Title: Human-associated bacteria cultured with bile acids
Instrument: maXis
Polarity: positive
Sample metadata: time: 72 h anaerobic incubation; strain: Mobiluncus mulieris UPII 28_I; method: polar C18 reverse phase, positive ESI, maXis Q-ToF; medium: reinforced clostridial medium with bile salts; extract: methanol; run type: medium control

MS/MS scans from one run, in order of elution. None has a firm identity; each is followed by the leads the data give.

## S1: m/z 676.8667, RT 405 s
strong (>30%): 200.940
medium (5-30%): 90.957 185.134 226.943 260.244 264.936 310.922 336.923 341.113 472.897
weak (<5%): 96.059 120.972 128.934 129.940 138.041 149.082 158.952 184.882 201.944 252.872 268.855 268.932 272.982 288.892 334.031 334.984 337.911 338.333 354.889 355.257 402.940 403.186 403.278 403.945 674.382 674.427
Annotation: Likely inorganic or metal-containing ion.

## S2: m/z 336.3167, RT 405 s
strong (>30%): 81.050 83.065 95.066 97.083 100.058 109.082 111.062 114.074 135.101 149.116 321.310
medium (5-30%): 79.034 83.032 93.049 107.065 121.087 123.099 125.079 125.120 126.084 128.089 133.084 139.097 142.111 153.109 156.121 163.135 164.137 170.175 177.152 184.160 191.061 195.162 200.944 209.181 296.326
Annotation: Low-mass fragments fit 135.101 C6H15O3+, 121.087 C5H13O3+. No confident formula. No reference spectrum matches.

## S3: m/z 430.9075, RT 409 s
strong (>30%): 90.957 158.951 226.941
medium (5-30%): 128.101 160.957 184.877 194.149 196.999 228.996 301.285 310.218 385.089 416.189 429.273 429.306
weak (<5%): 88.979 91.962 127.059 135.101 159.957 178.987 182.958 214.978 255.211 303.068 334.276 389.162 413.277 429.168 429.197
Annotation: Likely inorganic or metal-containing ion.
